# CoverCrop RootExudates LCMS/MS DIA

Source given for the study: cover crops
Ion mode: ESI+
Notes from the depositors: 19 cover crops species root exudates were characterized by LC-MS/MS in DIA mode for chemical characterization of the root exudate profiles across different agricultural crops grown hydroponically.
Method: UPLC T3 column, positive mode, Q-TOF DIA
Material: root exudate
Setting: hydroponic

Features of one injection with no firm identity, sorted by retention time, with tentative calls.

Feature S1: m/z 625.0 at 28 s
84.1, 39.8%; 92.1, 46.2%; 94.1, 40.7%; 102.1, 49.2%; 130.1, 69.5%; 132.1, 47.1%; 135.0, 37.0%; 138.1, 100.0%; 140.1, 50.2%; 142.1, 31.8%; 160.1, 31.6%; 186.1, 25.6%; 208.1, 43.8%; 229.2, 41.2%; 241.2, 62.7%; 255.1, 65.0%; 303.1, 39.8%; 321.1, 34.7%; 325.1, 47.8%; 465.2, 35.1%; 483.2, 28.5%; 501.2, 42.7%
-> Reads as inorganic or metal-containing ion. A better scan would help confirm this.

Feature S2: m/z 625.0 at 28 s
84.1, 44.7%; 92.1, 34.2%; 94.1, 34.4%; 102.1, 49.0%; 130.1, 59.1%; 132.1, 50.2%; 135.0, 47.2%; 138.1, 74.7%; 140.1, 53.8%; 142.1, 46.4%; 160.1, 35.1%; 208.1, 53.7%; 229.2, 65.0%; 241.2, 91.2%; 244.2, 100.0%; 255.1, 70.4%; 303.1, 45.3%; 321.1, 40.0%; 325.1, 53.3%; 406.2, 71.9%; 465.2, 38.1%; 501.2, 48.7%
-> Reads as inorganic or metal-containing ion. A better scan would help confirm this.

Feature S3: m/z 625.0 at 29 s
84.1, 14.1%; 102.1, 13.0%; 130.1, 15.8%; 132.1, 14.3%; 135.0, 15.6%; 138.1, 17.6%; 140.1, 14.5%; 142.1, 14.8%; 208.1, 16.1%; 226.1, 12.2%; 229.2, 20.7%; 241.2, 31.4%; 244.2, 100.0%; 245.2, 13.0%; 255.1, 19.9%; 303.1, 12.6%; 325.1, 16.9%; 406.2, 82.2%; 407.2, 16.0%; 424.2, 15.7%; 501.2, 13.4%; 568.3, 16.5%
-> Reads as inorganic or metal-containing ion. A better scan would help confirm this.
